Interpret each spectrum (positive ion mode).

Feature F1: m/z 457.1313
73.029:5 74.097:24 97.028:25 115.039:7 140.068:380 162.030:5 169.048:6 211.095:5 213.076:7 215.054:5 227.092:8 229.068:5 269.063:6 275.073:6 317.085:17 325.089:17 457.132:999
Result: The ion is C18H26NaO12+. This scan alone may not settle the call. Observed at 33 s.

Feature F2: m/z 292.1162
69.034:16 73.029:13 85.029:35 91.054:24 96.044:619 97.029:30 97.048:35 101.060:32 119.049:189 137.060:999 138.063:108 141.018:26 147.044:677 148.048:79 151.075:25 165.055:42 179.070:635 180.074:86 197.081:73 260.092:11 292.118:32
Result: Tentative composition C15H18NO5+. Observed at 37 s.
Fragment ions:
  m/z 96.044 C5H6NO+
  m/z 119.049 C8H7O+
  m/z 147.044 C9H7O2+
  m/z 165.055 C9H9O3+
  m/z 179.070 C10H11O3+
  m/z 197.081 C10H13O4+ (C5H5NO lost)
  m/z 292.118 C15H18NO5+ (precursor)

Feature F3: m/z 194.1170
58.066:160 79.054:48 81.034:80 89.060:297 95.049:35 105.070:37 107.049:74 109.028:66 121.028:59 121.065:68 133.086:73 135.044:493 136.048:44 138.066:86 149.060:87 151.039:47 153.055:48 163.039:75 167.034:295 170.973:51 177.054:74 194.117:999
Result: C11H16NO2+; most likely C11H15NO2 as [M+H]+. No structure assigned. Observed at 40 s.
Fragment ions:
  m/z 58.066 C3H8N+
  m/z 79.054 C6H7+
  m/z 81.034 C5H5O+
  m/z 95.049 C6H7O+ (C5H9NO lost)
  m/z 105.070 C8H9+ (C3H7NO2 lost)
  m/z 107.049 C7H7O+ (C4H9NO lost)
  m/z 109.028 C6H5O2+ (C5H11N lost)
  m/z 121.028 C7H5O2+ (C4H11N lost)
  m/z 135.044 C8H7O2+ (C3H9N lost)
  m/z 149.060 C9H9O2+ (C2H7N lost)
  m/z 194.117 C11H16NO2+ (precursor)

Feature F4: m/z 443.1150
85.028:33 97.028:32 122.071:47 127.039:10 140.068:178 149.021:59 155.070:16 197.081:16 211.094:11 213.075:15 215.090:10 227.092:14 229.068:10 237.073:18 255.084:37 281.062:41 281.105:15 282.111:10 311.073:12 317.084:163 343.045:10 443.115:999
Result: The ion is C17H24NaO12+. Observed at 37 s.
Fragment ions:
  m/z 85.028 C4H5O2+
  m/z 97.028 C5H5O2+
  m/z 127.039 C6H7O3+
  m/z 149.021 C6H6NaO3+
  m/z 155.070 C8H11O3+
  m/z 197.081 C10H13O4+
  m/z 211.094 C9H16NaO4+
  m/z 213.075 C10H13O5+
  m/z 215.090 C8H16NaO5+
  m/z 227.092 C11H15O5+
  m/z 229.068 C8H14NaO6+
  m/z 237.073 C10H14NaO5+
  m/z 255.084 C10H16NaO6+
  m/z 281.062 C11H14NaO7+
  m/z 311.073 C12H16NaO8+
  m/z 317.084 C11H18NaO9+
  m/z 443.115 C17H24NaO12+ (precursor)

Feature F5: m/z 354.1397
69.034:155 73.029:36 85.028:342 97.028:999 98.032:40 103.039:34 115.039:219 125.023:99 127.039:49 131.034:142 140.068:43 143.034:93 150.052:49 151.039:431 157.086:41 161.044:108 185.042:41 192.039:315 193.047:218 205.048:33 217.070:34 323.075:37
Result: Fragments with one fitting formula: 115.039 C5H7O3+, 97.028 C5H5O2+, 85.028 C4H5O2+, 69.034 C4H5O+. Observed at 36 s.

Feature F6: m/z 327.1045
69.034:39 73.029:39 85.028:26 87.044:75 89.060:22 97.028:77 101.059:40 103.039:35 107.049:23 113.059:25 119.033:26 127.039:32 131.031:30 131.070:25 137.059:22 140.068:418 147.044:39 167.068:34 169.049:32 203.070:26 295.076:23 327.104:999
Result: Tentative composition C13H20NaO8+. This ion alone may not settle the call. Observed at 39 s.

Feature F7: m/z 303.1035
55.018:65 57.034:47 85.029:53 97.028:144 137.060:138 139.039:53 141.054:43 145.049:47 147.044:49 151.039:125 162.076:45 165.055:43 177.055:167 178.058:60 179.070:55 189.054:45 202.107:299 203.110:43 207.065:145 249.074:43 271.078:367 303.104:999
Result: Mass differences fit CH4O to 271.078. Fragments with one fitting formula: 97.028 C5H5O2+, 85.029 C4H5O2+, 57.034 C3H5O+, 55.018 C3H3O+. Observed at 39 s.

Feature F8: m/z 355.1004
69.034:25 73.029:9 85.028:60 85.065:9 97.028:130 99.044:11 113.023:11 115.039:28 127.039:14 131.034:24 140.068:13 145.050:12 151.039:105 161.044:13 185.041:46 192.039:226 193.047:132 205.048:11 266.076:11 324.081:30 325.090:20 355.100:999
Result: Mass differences fit C6H10O5 to 193.047. Fragments with one fitting formula: 127.039 C6H7O3+, 115.039 C5H7O3+, 97.028 C5H5O2+, 85.028 C4H5O2+, 69.034 C4H5O+. Formula candidates: C14H20NaO9+ (score 0.17, explains 97%). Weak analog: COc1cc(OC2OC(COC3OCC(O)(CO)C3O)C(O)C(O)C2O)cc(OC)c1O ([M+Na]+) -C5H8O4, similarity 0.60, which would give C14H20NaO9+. Observed at 37 s.

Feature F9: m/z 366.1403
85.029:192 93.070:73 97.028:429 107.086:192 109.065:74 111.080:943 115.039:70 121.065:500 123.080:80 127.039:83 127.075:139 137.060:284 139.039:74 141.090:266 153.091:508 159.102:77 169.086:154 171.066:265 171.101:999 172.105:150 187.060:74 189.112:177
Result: Fragments with one fitting formula: 159.102 C8H15O3+, 139.039 C7H7O3+, 127.075 C7H11O2+, 127.039 C6H7O3+, 123.080 C8H11O+, 115.039 C5H7O3+, 111.080 C7H11O+, 109.065 C7H9O+, 107.086 C8H11+, 97.028 C5H5O2+, 93.070 C7H9+, 85.029 C4H5O2+. Formula candidates: C14H24NO10+ (score 0.40, explains 96%). Observed at 38 s.

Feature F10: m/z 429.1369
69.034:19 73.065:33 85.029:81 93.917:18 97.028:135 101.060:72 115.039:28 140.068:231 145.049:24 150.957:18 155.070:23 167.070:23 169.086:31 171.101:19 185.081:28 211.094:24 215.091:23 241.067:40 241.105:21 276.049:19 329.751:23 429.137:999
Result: C17H26NaO11+; most likely C17H26O11 as [M+Na]+. No structure assigned. This ion alone may not settle the call. Observed at 37 s.
Fragment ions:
  m/z 69.034 C4H5O+
  m/z 73.065 C4H9O+
  m/z 85.029 C4H5O2+
  m/z 97.028 C5H5O2+
  m/z 101.060 C5H9O2+
  m/z 115.039 C5H7O3+
  m/z 145.049 C6H9O4+
  m/z 155.070 C8H11O3+
  m/z 167.070 C9H11O3+
  m/z 169.086 C9H13O3+
  m/z 171.101 C9H15O3+
  m/z 185.081 C9H13O4+
  m/z 211.094 C9H16NaO4+
  m/z 215.091 C10H15O5+
  m/z 241.067 C9H14NaO6+
  m/z 241.105 C10H18NaO5+
  m/z 429.137 C17H26NaO11+ (precursor)

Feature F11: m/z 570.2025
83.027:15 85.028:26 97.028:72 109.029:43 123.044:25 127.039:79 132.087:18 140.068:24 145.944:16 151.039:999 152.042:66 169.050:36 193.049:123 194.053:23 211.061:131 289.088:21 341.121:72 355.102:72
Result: [M+NH4]+ of C22H32O16; a weak lead is CC=C1C(OC2OC(COC3OC(CO)C(O)C(O)C3O)C(O)C(O)C2O)OC=C(C(=O)O)C1CC(=O)O or something close to it. Observed at 36 s.
Structure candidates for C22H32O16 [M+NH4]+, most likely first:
  CC=C1C(OC2OC(COC3OC(CO)C(O)C(O)C3O)C(O)C(O)C2O)OC=C(C(=O)O)C1CC(=O)O: 12%
  CC=C1C(OC2OC(CO)C(OC3OC(CO)C(O)C(O)C3O)C(O)C2O)OC=C(C(=O)O)C1CC(=O)O: 8%
  none of these: 80%
Fragment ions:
  m/z 97.028 C5H5O2+
  m/z 109.029 C6H5O2+
  m/z 127.039 C6H7O3+
  m/z 151.039 C8H7O3+
  m/z 193.049 C10H9O4+
  m/z 211.061 C10H11O5+
  m/z 341.121 C16H21O8+

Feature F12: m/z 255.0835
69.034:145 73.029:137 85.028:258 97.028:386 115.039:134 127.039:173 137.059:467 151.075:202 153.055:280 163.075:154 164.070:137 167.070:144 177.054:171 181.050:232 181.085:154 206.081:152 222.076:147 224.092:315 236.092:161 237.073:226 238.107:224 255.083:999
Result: Tentative composition C10H16NaO6+. Observed at 31 s.
Fragment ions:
  m/z 69.034 C4H5O+
  m/z 73.029 C3H5O2+
  m/z 85.028 C4H5O2+
  m/z 97.028 C5H5O2+
  m/z 115.039 C5H7O3+
  m/z 127.039 C6H7O3+
  m/z 151.075 C9H11O2+
  m/z 153.055 C8H9O3+
  m/z 163.075 C10H11O2+ (H5NaO4 lost)
  m/z 167.070 C9H11O3+ (CH5NaO3 lost)
  m/z 177.054 C10H9O3+ (H7NaO3 lost)
  m/z 181.050 C9H9O4+ (CH7NaO2 lost)
  m/z 181.085 C10H13O3+ (H3NaO3 lost)
  m/z 237.073 C10H14NaO5+ (H2O lost)
  m/z 255.083 C10H16NaO6+ (precursor)

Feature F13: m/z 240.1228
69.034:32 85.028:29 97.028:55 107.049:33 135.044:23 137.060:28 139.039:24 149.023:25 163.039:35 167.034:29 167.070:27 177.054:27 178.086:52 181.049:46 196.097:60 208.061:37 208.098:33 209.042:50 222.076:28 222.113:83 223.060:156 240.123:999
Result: The ion is C12H18NO4+. This scan alone may not settle the call. Observed at 32 s.
Fragment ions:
  m/z 69.034 C4H5O+
  m/z 85.028 C4H5O2+
  m/z 97.028 C5H5O2+
  m/z 107.049 C7H7O+
  m/z 135.044 C8H7O2+
  m/z 139.039 C7H7O3+
  m/z 163.039 C9H7O3+ (C3H11NO lost)
  m/z 167.034 C8H7O4+ (C4H11N lost)
  m/z 167.070 C9H11O3+ (C3H7NO lost)
  m/z 177.054 C10H9O3+ (C2H9NO lost)
  m/z 178.086 C10H12NO2+ (C2H6O2 lost)
  m/z 181.049 C9H9O4+ (C3H9N lost)
  m/z 196.097 C10H14NO3+ (C2H4O lost)
  m/z 208.098 C11H14NO3+ (CH4O lost)
  m/z 222.113 C12H16NO3+ (H2O lost)
  m/z 240.123 C12H18NO4+ (precursor)

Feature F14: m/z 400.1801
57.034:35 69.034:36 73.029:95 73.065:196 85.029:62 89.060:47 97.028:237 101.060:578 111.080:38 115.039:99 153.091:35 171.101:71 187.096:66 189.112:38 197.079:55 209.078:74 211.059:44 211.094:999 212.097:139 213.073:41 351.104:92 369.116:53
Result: Tentative composition C15H30NO11+. This scan alone may not settle the call. Observed at 32 s.

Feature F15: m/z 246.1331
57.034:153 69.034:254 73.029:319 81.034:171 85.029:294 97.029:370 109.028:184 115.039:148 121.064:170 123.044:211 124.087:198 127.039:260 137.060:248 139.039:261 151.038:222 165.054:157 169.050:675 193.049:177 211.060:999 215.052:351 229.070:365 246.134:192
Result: Tentative composition C11H20NO5+. Observed at 32 s.
Fragment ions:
  m/z 57.034 C3H5O+
  m/z 69.034 C4H5O+
  m/z 73.029 C3H5O2+
  m/z 81.034 C5H5O+
  m/z 85.029 C4H5O2+
  m/z 97.029 C5H5O2+
  m/z 109.028 C6H5O2+
  m/z 115.039 C5H7O3+
  m/z 123.044 C7H7O2+
  m/z 127.039 C6H7O3+
  m/z 151.038 C8H7O3+ (C3H13NO2 lost)
  m/z 165.054 C9H9O3+ (C2H11NO2 lost)
  m/z 169.050 C8H9O4+ (C3H11NO lost)
  m/z 246.134 C11H20NO5+ (precursor)

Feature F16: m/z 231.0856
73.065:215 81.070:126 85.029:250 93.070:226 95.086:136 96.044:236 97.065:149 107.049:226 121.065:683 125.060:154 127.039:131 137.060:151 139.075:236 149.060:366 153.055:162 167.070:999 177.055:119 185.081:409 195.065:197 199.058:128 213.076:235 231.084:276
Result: The ion is C10H15O6+. This scan alone may not settle the call. Observed at 32 s.
Fragment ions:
  m/z 73.065 C4H9O+
  m/z 81.070 C6H9+
  m/z 85.029 C4H5O2+
  m/z 93.070 C7H9+
  m/z 95.086 C7H11+
  m/z 97.065 C6H9O+
  m/z 107.049 C7H7O+
  m/z 125.060 C7H9O2+
  m/z 127.039 C6H7O3+
  m/z 139.075 C8H11O2+ (C2H4O4 lost)
  m/z 149.060 C9H9O2+ (CH6O4 lost)
  m/z 153.055 C8H9O3+ (C2H6O3 lost)
  m/z 167.070 C9H11O3+ (CH2O2 + H2O lost)
  m/z 177.055 C10H9O3+ (3 H2O lost)
  m/z 185.081 C9H13O4+ (CH2O2 lost)
  m/z 195.065 C10H11O4+ (2 H2O lost)
  m/z 213.076 C10H13O5+ (H2O lost)
  m/z 231.084 C10H15O6+ (precursor)

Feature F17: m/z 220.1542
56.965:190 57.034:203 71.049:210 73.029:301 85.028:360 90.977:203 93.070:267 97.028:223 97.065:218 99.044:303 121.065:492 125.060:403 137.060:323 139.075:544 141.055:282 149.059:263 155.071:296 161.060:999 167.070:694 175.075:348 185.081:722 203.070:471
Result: C10H22NO4+; most likely C10H18O4 as [M+NH4]+. No structure assigned. Observed at 31 s.

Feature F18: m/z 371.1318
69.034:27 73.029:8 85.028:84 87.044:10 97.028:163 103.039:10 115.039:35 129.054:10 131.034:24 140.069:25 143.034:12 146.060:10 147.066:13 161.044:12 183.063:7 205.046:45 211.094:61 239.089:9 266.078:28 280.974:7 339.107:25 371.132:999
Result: Mass differences fit CH4O to 339.107. Fragments with one fitting formula: 115.039 C5H7O3+, 103.039 C4H7O3+, 97.028 C5H5O2+, 87.044 C4H7O2+, 85.028 C4H5O2+, 69.034 C4H5O+. Observed at 34 s.

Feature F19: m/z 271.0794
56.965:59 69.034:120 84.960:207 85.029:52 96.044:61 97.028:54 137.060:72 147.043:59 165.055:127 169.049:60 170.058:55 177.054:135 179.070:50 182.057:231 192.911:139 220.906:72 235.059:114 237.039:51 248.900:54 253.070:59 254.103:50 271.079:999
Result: Mass differences fit H2O to 253.070, 2 H2O to 235.059. Fragments with one fitting formula: 96.044 C5H6NO+, 85.029 C4H5O2+, 69.034 C4H5O+. Observed at 35 s.

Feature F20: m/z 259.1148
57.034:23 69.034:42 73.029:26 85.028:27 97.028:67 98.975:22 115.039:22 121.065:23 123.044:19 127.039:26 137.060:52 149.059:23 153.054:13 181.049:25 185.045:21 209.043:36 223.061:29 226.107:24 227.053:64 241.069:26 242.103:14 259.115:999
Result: Fragments with one fitting formula: 73.029 C3H5O2+, 69.034 C4H5O+, 57.034 C3H5O+. Observed at 34 s.

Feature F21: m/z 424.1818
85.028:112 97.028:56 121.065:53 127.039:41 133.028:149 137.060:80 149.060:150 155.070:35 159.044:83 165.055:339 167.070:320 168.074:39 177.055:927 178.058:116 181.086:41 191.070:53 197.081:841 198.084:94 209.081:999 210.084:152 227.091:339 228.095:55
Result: C17H30NO11+; most likely C17H26O11 as [M+NH4]+. No structure assigned. Observed at 34 s.
Structure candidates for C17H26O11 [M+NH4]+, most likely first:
  COc1cc(C(O)C(O)CO)cc(OC)c1OC1OC(CO)C(O)C(O)C1O: 10%
  none of these: 90%
Fragment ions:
  m/z 85.028 C4H5O2+
  m/z 97.028 C5H5O2+
  m/z 127.039 C6H7O3+
  m/z 133.028 C8H5O2+
  m/z 149.060 C9H9O2+
  m/z 159.044 C10H7O2+
  m/z 165.055 C9H9O3+
  m/z 167.070 C9H11O3+
  m/z 177.055 C10H9O3+
  m/z 181.086 C10H13O3+
  m/z 191.070 C11H11O3+
  m/z 197.081 C10H13O4+
  m/z 209.081 C11H13O4+
  m/z 227.091 C11H15O5+

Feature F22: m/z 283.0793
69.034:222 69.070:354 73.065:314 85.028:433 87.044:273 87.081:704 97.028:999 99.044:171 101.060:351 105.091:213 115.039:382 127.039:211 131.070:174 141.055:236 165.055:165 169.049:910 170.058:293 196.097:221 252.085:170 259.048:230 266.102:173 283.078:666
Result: Formula candidates: C13H15O7+ (score 0.77, explains 84%). If right, neutral C13H14O7, [M+H]+. If C13H15O7+: fragment formulas: 169.049 C8H9O4+, 165.055 C9H9O3+, 141.055 C7H9O3+, 131.070 C6H11O3+, 127.039 C6H7O3+, 115.039 C5H7O3+, 101.060 C5H9O2+, 99.044 C5H7O2+, 97.028 C5H5O2+, 87.081 C5H11O+, 87.044 C4H7O2+, 85.028 C4H5O2+, 73.065 C4H9O+, 69.070 C5H9+, 69.034 C4H5O+. Observed at 35 s.

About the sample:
Source: Mus musculus
Instrument: Q Exactive
Preparation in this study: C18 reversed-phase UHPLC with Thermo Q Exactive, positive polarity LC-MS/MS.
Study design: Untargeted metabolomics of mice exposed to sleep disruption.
Treatment: sleep disruption (group not specified)
Strain: C57BL/6N
Method: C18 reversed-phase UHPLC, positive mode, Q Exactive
Study: ONR MouseStudy
Accession: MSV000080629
